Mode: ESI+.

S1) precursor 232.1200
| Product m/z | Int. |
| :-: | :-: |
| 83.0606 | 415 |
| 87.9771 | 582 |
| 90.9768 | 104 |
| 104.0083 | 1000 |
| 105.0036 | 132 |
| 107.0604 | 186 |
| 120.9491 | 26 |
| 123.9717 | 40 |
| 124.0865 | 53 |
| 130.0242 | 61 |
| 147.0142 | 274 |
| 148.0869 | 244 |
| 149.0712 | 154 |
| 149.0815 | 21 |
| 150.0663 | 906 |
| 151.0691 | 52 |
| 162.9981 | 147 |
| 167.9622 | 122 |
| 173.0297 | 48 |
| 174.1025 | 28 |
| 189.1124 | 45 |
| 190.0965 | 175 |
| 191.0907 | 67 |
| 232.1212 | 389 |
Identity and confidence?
Best ion formula, uncertain: C11H14N5O+. A better scan would help confirm this. Observed at 7.4 min.

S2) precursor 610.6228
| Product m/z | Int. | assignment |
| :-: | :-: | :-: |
| 59.0497 | 238 | C3H7O+ |
| 64.9779 | 80 |  |
| 68.9018 | 42 |  |
| 91.0578 | 46 |  |
| 180.1140 | 49 |  |
| 215.0046 | 49 |  |
| 251.2470 | 49 | C16H31N2+ |
| 281.2934 | 406 | C18H37N2+ |
| 282.2785 | 888 | C18H36NO+ |
| 283.2827 | 77 |  |
| 299.3054 | 218 | C18H39N2O+ |
| 309.3256 | 334 | C20H41N2+ |
| 310.3091 | 1000 | C20H40NO+ |
| 311.3139 | 229 |  |
| 327.3374 | 281 | C20H43N2O+ |
| 429.4888 | 53 |  |
| 559.9679 | 75 |  |
| 565.5692 | 382 | C36H73N2O2+ (loss of C2H7N) |
| 566.5653 | 98 | C35H72N3O2+ (loss of C3H8) |
What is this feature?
Best ion formula, uncertain: C38H80N3O2+. Another ion of the same compound would help confirm this. (p = 0.89). Observed at 7.3 min.

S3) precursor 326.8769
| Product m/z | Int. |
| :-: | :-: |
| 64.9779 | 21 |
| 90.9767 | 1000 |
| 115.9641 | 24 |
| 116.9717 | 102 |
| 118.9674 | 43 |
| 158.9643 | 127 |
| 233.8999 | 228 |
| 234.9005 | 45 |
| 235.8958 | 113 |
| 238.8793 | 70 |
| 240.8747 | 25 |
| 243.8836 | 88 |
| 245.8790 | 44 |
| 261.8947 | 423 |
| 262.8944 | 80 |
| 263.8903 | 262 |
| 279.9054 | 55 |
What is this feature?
Likely inorganic or metal-containing ion. (p = 0.80). Observed at 7.3 min.

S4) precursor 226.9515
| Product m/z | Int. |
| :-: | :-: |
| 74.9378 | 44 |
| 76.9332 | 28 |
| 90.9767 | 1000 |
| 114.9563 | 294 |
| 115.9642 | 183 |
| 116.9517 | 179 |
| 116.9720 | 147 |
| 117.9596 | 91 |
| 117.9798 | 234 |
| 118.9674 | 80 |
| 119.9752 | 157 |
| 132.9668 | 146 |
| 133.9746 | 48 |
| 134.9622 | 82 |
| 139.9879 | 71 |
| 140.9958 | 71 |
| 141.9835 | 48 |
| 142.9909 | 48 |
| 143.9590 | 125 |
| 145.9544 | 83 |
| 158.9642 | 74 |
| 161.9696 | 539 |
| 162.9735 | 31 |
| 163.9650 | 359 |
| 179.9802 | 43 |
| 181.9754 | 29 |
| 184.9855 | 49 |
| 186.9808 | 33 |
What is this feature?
Likely inorganic or metal-containing ion. (p = 0.80). Observed at 7.5 min.

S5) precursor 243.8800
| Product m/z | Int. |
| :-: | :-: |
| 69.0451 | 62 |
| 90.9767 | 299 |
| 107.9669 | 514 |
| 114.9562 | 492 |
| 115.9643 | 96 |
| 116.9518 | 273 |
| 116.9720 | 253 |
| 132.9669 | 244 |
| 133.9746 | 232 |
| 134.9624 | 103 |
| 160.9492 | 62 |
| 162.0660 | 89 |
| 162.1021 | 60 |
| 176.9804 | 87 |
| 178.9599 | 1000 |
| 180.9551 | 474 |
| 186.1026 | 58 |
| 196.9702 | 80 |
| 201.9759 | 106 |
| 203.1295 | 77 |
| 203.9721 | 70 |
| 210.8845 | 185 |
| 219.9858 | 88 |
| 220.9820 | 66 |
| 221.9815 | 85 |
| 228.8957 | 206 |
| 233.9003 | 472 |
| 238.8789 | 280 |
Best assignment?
Likely inorganic or metal-containing ion. (p = 0.80). Observed at 7.3 min.

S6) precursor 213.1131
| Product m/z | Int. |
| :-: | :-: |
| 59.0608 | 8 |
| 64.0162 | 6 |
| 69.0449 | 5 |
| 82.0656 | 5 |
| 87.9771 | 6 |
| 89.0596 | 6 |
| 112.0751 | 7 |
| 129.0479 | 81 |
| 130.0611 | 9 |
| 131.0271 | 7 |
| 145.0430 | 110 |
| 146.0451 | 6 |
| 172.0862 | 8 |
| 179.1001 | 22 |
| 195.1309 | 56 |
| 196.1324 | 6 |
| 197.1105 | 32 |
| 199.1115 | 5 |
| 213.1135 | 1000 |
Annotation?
Fragments with one fitting formula: 89.0596 C4H9O2+, 59.0608 C2H7N2+. Observed at 7.5 min.

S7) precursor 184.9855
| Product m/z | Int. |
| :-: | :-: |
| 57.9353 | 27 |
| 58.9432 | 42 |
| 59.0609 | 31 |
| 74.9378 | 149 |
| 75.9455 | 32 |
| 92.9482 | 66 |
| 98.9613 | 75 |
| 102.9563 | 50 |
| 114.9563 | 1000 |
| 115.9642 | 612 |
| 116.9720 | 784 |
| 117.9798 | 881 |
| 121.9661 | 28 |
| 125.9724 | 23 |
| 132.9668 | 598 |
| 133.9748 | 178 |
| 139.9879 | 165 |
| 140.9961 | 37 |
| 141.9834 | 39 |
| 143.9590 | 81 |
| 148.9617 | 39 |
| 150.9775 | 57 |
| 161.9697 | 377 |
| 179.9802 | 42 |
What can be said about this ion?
Likely inorganic or metal-containing ion. (p = 0.80). Observed at 7.6 min.

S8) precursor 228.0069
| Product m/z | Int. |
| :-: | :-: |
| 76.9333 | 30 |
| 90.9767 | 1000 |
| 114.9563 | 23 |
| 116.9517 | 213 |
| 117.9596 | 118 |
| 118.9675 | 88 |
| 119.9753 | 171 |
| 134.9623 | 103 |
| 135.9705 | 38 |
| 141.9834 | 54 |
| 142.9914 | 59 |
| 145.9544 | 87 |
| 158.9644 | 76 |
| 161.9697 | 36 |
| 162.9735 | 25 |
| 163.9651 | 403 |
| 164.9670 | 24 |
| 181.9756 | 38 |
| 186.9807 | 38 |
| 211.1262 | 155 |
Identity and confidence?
Likely inorganic or metal-containing ion. (p = 0.80). Observed at 7.5 min.

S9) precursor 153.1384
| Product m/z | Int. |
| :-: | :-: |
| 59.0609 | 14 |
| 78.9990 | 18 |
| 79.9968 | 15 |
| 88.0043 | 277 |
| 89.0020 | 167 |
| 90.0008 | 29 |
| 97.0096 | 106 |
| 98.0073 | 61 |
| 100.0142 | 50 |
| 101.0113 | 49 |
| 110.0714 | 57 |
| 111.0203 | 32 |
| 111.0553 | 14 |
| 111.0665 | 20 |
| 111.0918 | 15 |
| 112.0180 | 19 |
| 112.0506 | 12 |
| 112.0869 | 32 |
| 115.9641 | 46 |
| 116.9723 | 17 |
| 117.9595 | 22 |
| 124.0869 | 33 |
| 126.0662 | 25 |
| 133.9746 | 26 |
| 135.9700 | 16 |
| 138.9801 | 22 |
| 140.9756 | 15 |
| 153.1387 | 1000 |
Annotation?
Best ion formula, uncertain: C9H17N2+. This spectrum alone may not be enough to confirm it. Observed at 7.3 min.

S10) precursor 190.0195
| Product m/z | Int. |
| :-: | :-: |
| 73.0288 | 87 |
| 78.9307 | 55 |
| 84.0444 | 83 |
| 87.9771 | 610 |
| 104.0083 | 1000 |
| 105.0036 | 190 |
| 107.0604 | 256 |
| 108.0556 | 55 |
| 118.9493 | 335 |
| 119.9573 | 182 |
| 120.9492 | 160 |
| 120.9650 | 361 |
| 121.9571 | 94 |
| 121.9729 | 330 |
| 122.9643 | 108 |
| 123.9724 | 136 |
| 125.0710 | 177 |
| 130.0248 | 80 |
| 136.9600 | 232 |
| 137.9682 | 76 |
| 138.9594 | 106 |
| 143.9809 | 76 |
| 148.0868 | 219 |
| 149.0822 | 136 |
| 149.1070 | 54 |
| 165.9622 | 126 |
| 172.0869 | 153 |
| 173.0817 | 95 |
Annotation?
Unknown. Observed at 7.3 min.

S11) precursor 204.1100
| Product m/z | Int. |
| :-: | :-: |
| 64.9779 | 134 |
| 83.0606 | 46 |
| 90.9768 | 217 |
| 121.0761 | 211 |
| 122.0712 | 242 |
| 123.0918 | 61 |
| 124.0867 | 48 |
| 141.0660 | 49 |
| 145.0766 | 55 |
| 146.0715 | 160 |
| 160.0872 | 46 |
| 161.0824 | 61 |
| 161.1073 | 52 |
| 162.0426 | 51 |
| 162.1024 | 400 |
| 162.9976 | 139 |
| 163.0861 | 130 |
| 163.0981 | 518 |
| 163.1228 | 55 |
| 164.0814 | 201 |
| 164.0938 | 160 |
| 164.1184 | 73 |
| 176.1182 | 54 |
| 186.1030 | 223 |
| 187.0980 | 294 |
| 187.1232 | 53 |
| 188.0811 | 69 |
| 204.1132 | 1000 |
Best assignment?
Fragments with one fitting formula: 123.0918 C7H11N2+, 83.0606 C4H7N2+. Observed at 7.6 min.

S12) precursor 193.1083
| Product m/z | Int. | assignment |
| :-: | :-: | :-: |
| 58.0656 | 379 | C3H8N+ |
| 59.0609 | 239 | C2H7N2+ |
| 109.0760 | 209 | C6H9N2+ (loss of C3H4N2O) |
| 111.0554 | 159 | C5H7N2O+ (loss of C4H6N2) |
| 111.0917 | 185 | C6H11N2+ (loss of C3H2N2O) |
| 124.0872 | 211 | C6H10N3+ (loss of C3H3NO) |
| 126.0662 | 177 | C5H8N3O+ (loss of C4H5N) |
| 133.0648 | 140 |  |
| 134.0714 | 188 | C7H8N3+ (loss of C2H5NO) |
| 135.0443 | 1000 |  |
| 135.0551 | 157 | C7H7N2O+ (loss of C2H6N2) |
| 135.0916 | 493 | C8H11N2+ (loss of CH2N2O) |
| 136.0870 | 134 | C7H10N3+ (loss of C2H3NO) |
| 148.0871 | 134 | C8H10N3+ (loss of CH3NO) |
| 150.0665 | 129 | C7H8N3O+ (loss of C2H5N) |
| 150.1024 | 406 | C8H12N3+ (loss of HNCO) |
| 151.0865 | 395 | C8H11N2O+ (loss of CH2N2) |
| 151.0981 | 372 | C7H11N4+ (loss of C2H2O) |
| 151.1234 | 178 |  |
| 152.0819 | 500 | C7H10N3O+ (loss of C2H3N) |
| 152.0933 | 203 |  |
| 152.1182 | 571 |  |
| 153.0652 | 172 |  |
| 153.0778 | 144 | C6H9N4O+ (loss of C3H4) |
| 175.0866 | 160 |  |
| 176.0820 | 515 | C9H10N3O+ (loss of NH3) |
| 176.1183 | 168 |  |
| 193.1089 | 716 | C9H13N4O+ precursor |
What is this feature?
Best ion formula, uncertain: C9H13N4O+. Another ion of the same compound would help confirm this. (p = 0.80). Observed at 7.6 min.

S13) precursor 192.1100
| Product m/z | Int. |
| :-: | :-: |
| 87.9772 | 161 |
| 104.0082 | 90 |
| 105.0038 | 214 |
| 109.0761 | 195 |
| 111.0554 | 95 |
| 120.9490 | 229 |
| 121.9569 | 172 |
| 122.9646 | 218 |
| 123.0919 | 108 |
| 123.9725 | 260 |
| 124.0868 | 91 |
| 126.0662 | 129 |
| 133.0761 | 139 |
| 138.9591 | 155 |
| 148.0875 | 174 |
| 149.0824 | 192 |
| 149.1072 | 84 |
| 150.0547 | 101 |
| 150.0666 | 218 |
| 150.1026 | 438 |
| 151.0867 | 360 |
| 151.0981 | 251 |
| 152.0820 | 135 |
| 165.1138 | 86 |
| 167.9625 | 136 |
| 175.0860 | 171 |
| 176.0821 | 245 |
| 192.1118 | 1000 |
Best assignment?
Fragments with one fitting formula: 123.0919 C7H11N2+, 111.0554 C5H7N2O+, 109.0761 C6H9N2+. Observed at 7.3 min.

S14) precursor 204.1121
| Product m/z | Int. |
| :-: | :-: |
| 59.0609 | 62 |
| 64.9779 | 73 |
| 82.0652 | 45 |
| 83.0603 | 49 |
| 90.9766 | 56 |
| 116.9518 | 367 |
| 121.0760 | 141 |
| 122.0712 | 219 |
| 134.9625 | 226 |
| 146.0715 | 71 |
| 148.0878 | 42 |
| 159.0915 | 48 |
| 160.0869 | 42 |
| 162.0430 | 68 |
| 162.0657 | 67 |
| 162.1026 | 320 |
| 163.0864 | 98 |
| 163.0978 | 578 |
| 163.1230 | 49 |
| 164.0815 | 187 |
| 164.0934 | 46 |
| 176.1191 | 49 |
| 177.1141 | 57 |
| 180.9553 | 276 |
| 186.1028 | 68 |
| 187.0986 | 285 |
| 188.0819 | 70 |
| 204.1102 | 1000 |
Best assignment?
Losses from the precursor: H2O to 186.1028, C2H2O to 162.1026, C3H6 to 162.0657. Fragments with one fitting formula: 159.0915 C10H11N2+, 83.0603 C4H7N2+, 82.0652 C5H8N+, 59.0609 C2H7N2+. Observed at 7.3 min.

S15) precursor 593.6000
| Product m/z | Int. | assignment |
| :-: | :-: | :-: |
| 64.9780 | 46 |  |
| 66.0178 | 29 |  |
| 89.0600 | 32 |  |
| 90.9768 | 35 |  |
| 119.9312 | 30 |  |
| 162.9978 | 53 |  |
| 309.3259 | 369 | C20H41N2+ |
| 310.3092 | 1000 | C20H40NO+ |
| 311.3131 | 189 |  |
| 327.3362 | 217 | C20H43N2O+ |
| 477.9813 | 34 |  |
| 593.6049 | 56 | C38H77N2O2+ precursor |
Identity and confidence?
Likely CCCCCCCCCCCCCCCCCC(=O)NCCNC(=O)CCCCCCCCCCCCCCCCC or a close isomer (C38H76N2O2, [M+H]+). Class: Fatty Acyls. (p = 0.75). Observed at 7.6 min.
Structure candidates for C38H76N2O2 [M+H]+, most likely first: CCCCCCCCCCCCCCCCCC(=O)NCCNC(=O)CCCCCCCCCCCCCCCCC (0.75); something else (0.25)

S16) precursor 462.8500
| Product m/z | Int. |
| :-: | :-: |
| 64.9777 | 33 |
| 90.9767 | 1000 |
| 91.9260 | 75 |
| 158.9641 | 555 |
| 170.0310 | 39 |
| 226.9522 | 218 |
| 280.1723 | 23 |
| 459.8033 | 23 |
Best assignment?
Reads as salt cluster ion (C4H8O10Cl2Na6K+). (p = 0.87). Observed at 7.6 min.

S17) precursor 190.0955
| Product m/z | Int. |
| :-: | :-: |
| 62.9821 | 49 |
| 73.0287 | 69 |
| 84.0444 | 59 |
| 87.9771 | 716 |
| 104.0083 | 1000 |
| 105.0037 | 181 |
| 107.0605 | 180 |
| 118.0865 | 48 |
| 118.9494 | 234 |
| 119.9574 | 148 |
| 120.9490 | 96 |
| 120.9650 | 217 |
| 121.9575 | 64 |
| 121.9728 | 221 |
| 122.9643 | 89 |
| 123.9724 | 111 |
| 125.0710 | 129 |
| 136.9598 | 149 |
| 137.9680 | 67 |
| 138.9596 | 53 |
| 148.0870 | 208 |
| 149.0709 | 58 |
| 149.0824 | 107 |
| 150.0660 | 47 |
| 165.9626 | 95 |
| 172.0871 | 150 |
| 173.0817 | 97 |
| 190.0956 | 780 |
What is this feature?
Fragments with one fitting formula: 84.0444 C4H6NO+. Observed at 7.4 min.

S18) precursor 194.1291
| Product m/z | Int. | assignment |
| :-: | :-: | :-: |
| 58.0656 | 328 | C3H8N+ |
| 59.0608 | 214 | C2H7N2+ |
| 89.0599 | 380 |  |
| 109.0761 | 154 | C6H9N2+ (loss of C4H7NO) |
| 111.0553 | 165 | C5H7N2O+ (loss of C5H9N) |
| 111.0922 | 253 | C6H11N2+ (loss of C4H5NO) |
| 124.0869 | 183 | C6H10N3+ (loss of C4H6O) |
| 135.0441 | 1000 |  |
| 135.0553 | 140 | C7H7N2O+ (loss of C3H9N) |
| 135.0659 | 406 |  |
| 135.0917 | 516 | C8H11N2+ (loss of C2H5NO) |
| 136.0490 | 168 |  |
| 136.0868 | 745 | C7H10N3+ (loss of C3H6O) |
| 148.0867 | 121 | C8H10N3+ (loss of C2H6O) |
| 150.0662 | 164 | C7H8N3O+ (loss of C3H8) |
| 150.1028 | 164 | C8H12N3+ (loss of C2H4O) |
| 151.0864 | 183 | C8H11N2O+ (loss of C2H5N) |
| 151.0979 | 303 |  |
| 152.0819 | 503 | C7H10N3O+ (loss of C3H6) |
| 152.0931 | 191 |  |
| 152.1179 | 598 | C8H14N3+ (loss of C2H2O) |
| 153.0647 | 150 |  |
| 153.0770 | 168 |  |
| 153.1021 | 182 | C8H13N2O+ (loss of C2H3N) |
| 176.0815 | 328 |  |
| 176.1189 | 121 | C10H14N3+ (loss of H2O) |
| 178.0974 | 125 | C9H12N3O+ (loss of CH4) |
| 194.1304 | 548 | C10H16N3O+ precursor |
Which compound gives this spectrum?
Ion C10H16N3O+, likely [M+H]+ of C10H15N3O; structure open. A better scan would help confirm this. (p = 0.79). Observed at 7.6 min.

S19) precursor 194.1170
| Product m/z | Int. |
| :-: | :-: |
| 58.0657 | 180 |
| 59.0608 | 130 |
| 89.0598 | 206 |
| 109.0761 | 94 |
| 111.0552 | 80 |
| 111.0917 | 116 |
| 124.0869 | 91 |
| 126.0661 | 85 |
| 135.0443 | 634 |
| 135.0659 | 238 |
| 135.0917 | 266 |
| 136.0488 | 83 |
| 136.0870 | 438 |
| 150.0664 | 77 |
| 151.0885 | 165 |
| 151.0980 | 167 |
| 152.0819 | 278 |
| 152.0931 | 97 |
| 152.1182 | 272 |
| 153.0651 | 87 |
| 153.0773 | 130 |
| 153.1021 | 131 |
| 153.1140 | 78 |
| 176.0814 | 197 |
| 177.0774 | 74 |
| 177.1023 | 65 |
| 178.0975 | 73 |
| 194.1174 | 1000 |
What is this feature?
Best ion formula, uncertain: C11H16NO2+. A better scan would help confirm this. Observed at 7.5 min.

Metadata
Sample origin: Mus musculus
Acquired on: Q Exactive
Preparation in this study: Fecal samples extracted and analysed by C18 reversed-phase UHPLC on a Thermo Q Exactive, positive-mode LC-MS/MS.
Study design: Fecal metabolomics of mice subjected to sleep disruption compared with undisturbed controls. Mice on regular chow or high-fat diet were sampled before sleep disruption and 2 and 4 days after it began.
Medium: regular chow diet
Material: feces
Treatment: control (no sleep disruption)
Method: C18 RP UHPLC, Q Exactive, positive mode
Strain: C57BL/6N
Latitude and longitude as deposited: 42.06 N, 87.67 W
Time: day 4 of sleep disruption
Title: ONR MouseStudy
